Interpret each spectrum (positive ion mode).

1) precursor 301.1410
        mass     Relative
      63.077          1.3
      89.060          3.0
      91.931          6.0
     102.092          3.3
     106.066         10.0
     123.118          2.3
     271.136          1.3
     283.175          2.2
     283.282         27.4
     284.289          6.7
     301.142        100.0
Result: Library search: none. No formula scored well. Low-mass fragments fit 123.118 C9H15+, 106.066 C7H8N+, 89.060 C4H9O2+. Eluted at 4.0 min.

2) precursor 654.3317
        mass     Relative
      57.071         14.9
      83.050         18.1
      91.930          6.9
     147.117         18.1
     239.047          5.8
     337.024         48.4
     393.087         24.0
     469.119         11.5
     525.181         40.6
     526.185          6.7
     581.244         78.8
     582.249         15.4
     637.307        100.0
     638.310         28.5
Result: Tentatively CC(C)(C)c1ccc(OP2(=O)OCC3(CO2)COP(=O)(Oc2ccc(C(C)(C)C)cc2C(C)(C)C)OC3)c(C(C)(C)C)c1 (C33H50O8P2, [M+NH4]+). Eluted at 4.2 min.
Candidates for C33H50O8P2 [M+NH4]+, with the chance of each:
CC(C)(C)c1ccc(OP2(=O)OCC3(CO2)COP(=O)(Oc2ccc(C(C)(C)C)cc2C(C)(C)C)OC3)c(C(C)(C)C)c1 0.64
other 0.36
Annotated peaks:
637.307 C33H51O8P2+ loss of NH3
581.244 C29H43O8P2+ loss of C4H11N
525.181 C25H35O8P2+ loss of C8H19N
469.119 C21H27O8P2+ loss of C12H27N
393.087 C15H23O8P2+
147.117 C11H15+
83.050 C5H7O+
57.071 C4H9+

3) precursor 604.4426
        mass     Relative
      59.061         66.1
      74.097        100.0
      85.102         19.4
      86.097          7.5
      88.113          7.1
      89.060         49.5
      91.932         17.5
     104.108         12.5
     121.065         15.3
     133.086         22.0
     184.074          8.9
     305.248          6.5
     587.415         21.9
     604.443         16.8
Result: Best ion formula, uncertain: C32H62NO9+. Eluted at 3.8 min.
Annotated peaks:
604.443 C32H62NO9+ precursor
587.415 C32H59O9+ loss of NH3
305.248 C20H33O2+
121.065 C8H9O+
85.102 C6H13+

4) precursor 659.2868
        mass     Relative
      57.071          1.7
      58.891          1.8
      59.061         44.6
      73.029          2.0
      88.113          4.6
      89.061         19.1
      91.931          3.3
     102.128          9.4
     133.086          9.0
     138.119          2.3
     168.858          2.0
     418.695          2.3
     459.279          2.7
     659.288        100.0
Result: Best ion formula, uncertain: C33H50NaO8P2+. Another ion of the same compound would help confirm this. Eluted at 4.2 min.

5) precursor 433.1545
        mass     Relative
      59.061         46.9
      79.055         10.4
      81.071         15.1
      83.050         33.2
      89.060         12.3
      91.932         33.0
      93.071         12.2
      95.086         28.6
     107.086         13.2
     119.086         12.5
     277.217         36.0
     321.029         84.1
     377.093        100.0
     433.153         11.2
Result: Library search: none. No formula scored well. Precursor loses C4H8 to 377.093. Low-mass fragments fit 119.086 C9H11+, 107.086 C8H11+, 95.086 C7H11+, 93.071 C7H9+, 89.060 C4H9O2+, 81.071 C6H9+, 79.055 C6H7+, 59.061 C2H7N2+. Eluted at 4.2 min.

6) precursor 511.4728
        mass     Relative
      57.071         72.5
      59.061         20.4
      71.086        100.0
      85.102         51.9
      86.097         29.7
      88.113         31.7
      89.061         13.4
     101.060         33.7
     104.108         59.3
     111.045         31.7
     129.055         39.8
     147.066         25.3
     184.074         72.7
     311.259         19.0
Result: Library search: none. No formula scored well. Low-mass fragments fit 104.108 C5H14NO+, 89.061 C4H9O2+, 88.113 C5H14N+, 86.097 C5H12N+, 85.102 C6H13+, 71.086 C5H11+, 59.061 C2H7N2+, 57.071 C4H9+. Eluted at 4.3 min.

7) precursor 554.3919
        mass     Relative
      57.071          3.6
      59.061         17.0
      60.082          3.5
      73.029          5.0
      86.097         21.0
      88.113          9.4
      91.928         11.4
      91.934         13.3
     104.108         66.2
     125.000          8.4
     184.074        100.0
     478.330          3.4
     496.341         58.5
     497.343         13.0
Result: C26H57N3O7P+; most likely C26H53N2O7P as [M+NH4]+. No structure assigned. Eluted at 4.2 min.
Annotated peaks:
496.341 C24H51NO7P+ loss of C2H6N2
104.108 C5H14NO+
88.113 C5H14N+
86.097 C5H12N+
73.029 C3H5O2+
59.061 C2H7N2+

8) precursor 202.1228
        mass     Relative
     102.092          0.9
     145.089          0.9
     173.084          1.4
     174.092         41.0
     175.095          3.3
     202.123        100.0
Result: Tentatively 6-ethoxy-2,4-dimethylquinoline, CCOc1ccc2nc(C)cc(C)c2c1 (C13H15NO, [M+H]+). Eluted at 4.1 min.
Candidates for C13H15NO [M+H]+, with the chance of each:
6-ethoxy-2,4-dimethylquinoline, CCOc1ccc2nc(C)cc(C)c2c1 0.66
other 0.34
Annotated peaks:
202.123 C13H16NO+ precursor
174.092 C11H12NO+ loss of C2H4

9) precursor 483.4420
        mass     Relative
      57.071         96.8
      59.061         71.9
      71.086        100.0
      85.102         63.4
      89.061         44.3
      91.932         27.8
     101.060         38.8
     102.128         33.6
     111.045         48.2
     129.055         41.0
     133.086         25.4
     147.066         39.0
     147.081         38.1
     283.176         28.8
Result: C30H59O4+; most likely C30H58O4 as [M+H]+. No structure assigned. Eluted at 4.0 min.
Candidates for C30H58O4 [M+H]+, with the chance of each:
bis(10-methylundecyl) hexanedioate, CC(C)CCCCCCCCCOC(=O)CCCCC(=O)OCCCCCCCCCC(C)C 0.07
didodecyl hexanedioate, CCCCCCCCCCCCOC(=O)CCCCC(=O)OCCCCCCCCCCCC 0.04
other 0.89
Annotated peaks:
147.081 C10H11O+
147.066 C6H11O4+
129.055 C6H9O3+
111.045 C6H7O2+
101.060 C5H9O2+
85.102 C6H13+
71.086 C5H11+
57.071 C4H9+

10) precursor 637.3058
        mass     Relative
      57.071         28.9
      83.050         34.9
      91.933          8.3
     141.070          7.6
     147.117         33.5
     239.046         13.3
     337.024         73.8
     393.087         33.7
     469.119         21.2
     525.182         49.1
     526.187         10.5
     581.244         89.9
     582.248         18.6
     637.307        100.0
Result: Best ion formula, uncertain: C33H51O8P2+. Eluted at 4.2 min.
Annotated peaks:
637.307 C33H51O8P2+ precursor
581.244 C29H43O8P2+ loss of C4H8
525.182 C25H35O8P2+ loss of C8H16
469.119 C21H27O8P2+ loss of C12H24
393.087 C15H23O8P2+
239.046 C4H17O7P2+
147.117 C11H15+
141.070 C11H9+
83.050 C5H7O+
57.071 C4H9+

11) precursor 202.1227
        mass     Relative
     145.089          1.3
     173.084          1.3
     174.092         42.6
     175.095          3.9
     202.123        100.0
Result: Tentatively 6-ethoxy-2,4-dimethylquinoline, CCOc1ccc2nc(C)cc(C)c2c1 (C13H15NO, [M+H]+). Eluted at 3.8 min.
Candidates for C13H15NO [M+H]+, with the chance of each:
6-ethoxy-2,4-dimethylquinoline, CCOc1ccc2nc(C)cc(C)c2c1 0.67
other 0.33
Annotated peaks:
202.123 C13H16NO+ precursor
174.092 C11H12NO+ loss of C2H4

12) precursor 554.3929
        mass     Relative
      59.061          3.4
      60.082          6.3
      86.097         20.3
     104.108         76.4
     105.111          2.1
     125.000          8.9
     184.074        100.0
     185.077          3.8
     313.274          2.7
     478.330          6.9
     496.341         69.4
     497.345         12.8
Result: C26H57N3O7P+; most likely C26H53N2O7P as [M+NH4]+. No structure assigned. Eluted at 3.8 min.
Annotated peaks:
496.341 C24H51NO7P+ loss of C2H6N2
478.330 C24H49NO6P+ loss of C2H8N2O
125.000 C2H6O4P+
104.108 C5H14NO+
86.097 C5H12N+
60.082 C3H10N+

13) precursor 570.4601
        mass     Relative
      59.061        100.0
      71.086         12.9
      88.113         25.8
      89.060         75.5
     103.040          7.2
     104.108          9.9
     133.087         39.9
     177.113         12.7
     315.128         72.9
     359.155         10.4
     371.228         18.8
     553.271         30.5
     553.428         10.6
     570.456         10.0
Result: Best ion formula, uncertain: C29H64NO9+. Some main peaks are unassigned, so the spectrum may be mixed. Eluted at 4.0 min.

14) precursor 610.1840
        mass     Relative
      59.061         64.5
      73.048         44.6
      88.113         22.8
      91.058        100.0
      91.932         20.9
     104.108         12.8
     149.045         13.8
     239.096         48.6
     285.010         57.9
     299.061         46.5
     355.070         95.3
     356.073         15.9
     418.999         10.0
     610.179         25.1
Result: Reads as siloxane background ion. Eluted at 4.0 min.

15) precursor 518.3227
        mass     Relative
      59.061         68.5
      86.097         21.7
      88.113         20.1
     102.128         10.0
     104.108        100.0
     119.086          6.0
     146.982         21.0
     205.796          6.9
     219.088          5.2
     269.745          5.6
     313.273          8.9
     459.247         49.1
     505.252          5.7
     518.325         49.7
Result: Tentatively the lipid LPC 16:0 (C24H50NO7P, [M+Na]+). Eluted at 4.3 min.
Annotated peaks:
518.325 C24H50NNaO7P+ precursor
146.982 C2H5NaO4P+
119.086 C9H11+
104.108 C5H14NO+
102.128 C6H16N+
88.113 C5H14N+
86.097 C5H12N+

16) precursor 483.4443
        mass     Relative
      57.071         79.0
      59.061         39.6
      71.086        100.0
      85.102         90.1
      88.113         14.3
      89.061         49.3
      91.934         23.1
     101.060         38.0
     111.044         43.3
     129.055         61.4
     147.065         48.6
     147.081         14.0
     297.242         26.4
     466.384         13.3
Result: C30H59O4+; most likely C30H58O4 as [M+H]+. No structure assigned. Eluted at 3.9 min.
Candidates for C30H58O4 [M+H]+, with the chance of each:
bis(10-methylundecyl) hexanedioate, CC(C)CCCCCCCCCOC(=O)CCCCC(=O)OCCCCCCCCCC(C)C 0.07
didodecyl hexanedioate, CCCCCCCCCCCCOC(=O)CCCCC(=O)OCCCCCCCCCCCC 0.04
other 0.89
Annotated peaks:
297.242 C18H33O3+ loss of C12H26O
147.081 C10H11O+
147.065 C6H11O4+
129.055 C6H9O3+
111.044 C6H7O2+
101.060 C5H9O2+
85.102 C6H13+
71.086 C5H11+
57.071 C4H9+

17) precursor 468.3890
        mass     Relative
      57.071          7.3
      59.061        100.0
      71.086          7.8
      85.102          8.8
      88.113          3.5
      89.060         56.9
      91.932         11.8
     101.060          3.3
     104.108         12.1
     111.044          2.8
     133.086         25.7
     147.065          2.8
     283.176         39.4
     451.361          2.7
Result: C24H54NO7+; most likely C24H50O7 as [M+NH4]+. No structure assigned. Eluted at 3.9 min.
Candidates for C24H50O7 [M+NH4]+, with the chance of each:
Hexaethylene glycol monododecyl ether, CCCCCCCCCCCCOCCOCCOCCOCCOCCOCCO 0.18
CCCCCCCCCCC(C)OCCOCCOCCOCCOCCOCCO (in silico) 0.05
CC(C)CC(C)CC(CC(C)C)OCCOCCOCCOCCOCCOCCO 0.04
other 0.73
Annotated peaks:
283.176 C12H27O7+ loss of C12H27N
85.102 C6H13+
71.086 C5H11+
57.071 C4H9+

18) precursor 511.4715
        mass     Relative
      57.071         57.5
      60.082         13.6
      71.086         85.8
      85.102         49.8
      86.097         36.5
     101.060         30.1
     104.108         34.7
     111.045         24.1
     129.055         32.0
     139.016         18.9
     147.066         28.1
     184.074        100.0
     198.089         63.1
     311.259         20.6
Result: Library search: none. No formula scored well. Low-mass fragments fit 104.108 C5H14NO+, 86.097 C5H12N+, 85.102 C6H13+, 71.086 C5H11+, 60.082 C3H10N+, 57.071 C4H9+. Eluted at 4.1 min.

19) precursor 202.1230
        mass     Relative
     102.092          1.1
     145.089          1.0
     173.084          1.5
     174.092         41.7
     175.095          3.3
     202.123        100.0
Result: Tentatively 6-ethoxy-2,4-dimethylquinoline, CCOc1ccc2nc(C)cc(C)c2c1 (C13H15NO, [M+H]+). Eluted at 4.3 min.
Candidates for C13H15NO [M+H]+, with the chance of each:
6-ethoxy-2,4-dimethylquinoline, CCOc1ccc2nc(C)cc(C)c2c1 0.67
other 0.33
Annotated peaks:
202.123 C13H16NO+ precursor
174.092 C11H12NO+ loss of C2H4

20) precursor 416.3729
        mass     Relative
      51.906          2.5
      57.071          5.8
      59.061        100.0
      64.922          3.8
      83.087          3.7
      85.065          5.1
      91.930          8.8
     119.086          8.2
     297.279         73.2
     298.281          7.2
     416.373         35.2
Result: Best ion formula, uncertain: C24H50NO4+. Another ion of the same compound would help confirm this. Eluted at 4.4 min.

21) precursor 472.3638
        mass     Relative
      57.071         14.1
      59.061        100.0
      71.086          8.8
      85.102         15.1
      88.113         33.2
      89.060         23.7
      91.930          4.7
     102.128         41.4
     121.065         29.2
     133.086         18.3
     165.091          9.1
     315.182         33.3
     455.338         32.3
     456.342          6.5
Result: Best ion formula, uncertain: C26H50NO6+. This scan alone may not settle the call. Eluted at 4.1 min.
Annotated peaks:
455.338 C26H47O6+ loss of NH3
315.182 C16H27O6+ loss of C10H23N
165.091 C10H13O2+
121.065 C8H9O+
85.102 C6H13+
71.086 C5H11+
57.071 C4H9+

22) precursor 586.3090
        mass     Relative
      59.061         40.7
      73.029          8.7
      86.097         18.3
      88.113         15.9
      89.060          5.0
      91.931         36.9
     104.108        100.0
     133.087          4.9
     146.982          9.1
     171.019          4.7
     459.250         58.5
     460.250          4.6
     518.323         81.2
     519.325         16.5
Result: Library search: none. No formula scored well. Low-mass fragments fit 104.108 C5H14NO+, 88.113 C5H14N+, 86.097 C5H12N+, 73.029 C3H5O2+, 59.061 C2H7N2+. Eluted at 4.0 min.

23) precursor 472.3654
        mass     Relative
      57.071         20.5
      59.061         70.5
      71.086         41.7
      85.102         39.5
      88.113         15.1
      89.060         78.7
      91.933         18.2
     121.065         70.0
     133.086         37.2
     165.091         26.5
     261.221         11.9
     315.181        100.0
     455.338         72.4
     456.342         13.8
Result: C26H50NO6+; most likely C26H46O6 as [M+NH4]+. No structure assigned. Eluted at 3.9 min.
Annotated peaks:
455.338 C26H47O6+ loss of NH3
315.181 C16H27O6+ loss of C10H23N
165.091 C10H13O2+
121.065 C8H9O+
85.102 C6H13+
71.086 C5H11+
57.071 C4H9+

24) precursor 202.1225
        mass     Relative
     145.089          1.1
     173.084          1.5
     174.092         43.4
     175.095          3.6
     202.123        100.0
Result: Tentatively 6-ethoxy-2,4-dimethylquinoline, CCOc1ccc2nc(C)cc(C)c2c1 (C13H15NO, [M+H]+). Class: Quinolines and derivatives. Eluted at 4.4 min.
Candidates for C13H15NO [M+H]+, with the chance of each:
6-ethoxy-2,4-dimethylquinoline, CCOc1ccc2nc(C)cc(C)c2c1 0.67
other 0.33
Annotated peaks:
202.123 C13H16NO+ precursor
174.092 C11H12NO+ loss of C2H4

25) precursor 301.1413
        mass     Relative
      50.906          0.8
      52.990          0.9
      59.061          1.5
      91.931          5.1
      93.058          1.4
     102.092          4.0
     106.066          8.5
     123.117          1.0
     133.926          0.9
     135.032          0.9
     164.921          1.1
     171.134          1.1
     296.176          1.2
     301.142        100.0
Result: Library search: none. No formula scored well. Low-mass fragments fit 123.117 C9H15+, 106.066 C7H8N+, 59.061 C2H7N2+. Eluted at 4.3 min.

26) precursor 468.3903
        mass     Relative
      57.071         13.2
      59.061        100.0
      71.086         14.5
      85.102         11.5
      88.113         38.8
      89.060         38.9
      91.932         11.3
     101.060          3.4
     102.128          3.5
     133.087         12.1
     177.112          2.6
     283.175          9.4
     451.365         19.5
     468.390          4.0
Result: Best ion formula, uncertain: C24H54NO7+. Eluted at 4.1 min.
Annotated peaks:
468.390 C24H54NO7+ precursor
451.365 C24H51O7+ loss of NH3
283.175 C12H27O7+ loss of C12H27N
85.102 C6H13+
71.086 C5H11+
57.071 C4H9+

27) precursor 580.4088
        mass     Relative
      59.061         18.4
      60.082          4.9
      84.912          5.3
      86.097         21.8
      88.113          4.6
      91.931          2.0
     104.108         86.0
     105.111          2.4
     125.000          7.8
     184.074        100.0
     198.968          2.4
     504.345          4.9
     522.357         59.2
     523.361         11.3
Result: Best ion formula, uncertain: C28H59N3O7P+. Eluted at 4.0 min.
Annotated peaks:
522.357 C26H53NO7P+ loss of C2H6N2
504.345 C26H51NO6P+ loss of C2H8N2O
125.000 C2H6O4P+
104.108 C5H14NO+
88.113 C5H14N+
86.097 C5H12N+
60.082 C3H10N+
59.061 C2H7N2+

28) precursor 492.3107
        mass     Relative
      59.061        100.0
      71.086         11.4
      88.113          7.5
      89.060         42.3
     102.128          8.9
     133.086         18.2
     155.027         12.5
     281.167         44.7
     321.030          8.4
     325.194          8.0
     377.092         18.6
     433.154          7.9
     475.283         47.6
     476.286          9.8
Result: Best ion formula, uncertain: C25H47ClNO6+. Some main peaks are unassigned, so the spectrum may be mixed. Eluted at 3.8 min.

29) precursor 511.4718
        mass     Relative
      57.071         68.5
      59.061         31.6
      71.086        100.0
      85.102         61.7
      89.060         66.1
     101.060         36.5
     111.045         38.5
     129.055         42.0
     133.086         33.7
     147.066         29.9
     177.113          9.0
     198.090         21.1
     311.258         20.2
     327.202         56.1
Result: Best ion formula, uncertain: C32H63O4+. Eluted at 3.8 min.
Annotated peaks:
311.258 C19H35O3+
147.066 C6H11O4+
129.055 C6H9O3+
111.045 C6H7O2+
101.060 C5H9O2+
85.102 C6H13+
71.086 C5H11+
57.071 C4H9+

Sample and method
Species: Homo sapiens
MS platform: Q-Exactive
Study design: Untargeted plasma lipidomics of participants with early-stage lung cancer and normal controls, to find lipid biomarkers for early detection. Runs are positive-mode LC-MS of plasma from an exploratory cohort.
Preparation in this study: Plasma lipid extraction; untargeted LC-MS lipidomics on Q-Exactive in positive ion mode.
Method: positive mode LC-MS, Q-Exactive
Material: plasma
Clinical group: early-stage lung cancer
Data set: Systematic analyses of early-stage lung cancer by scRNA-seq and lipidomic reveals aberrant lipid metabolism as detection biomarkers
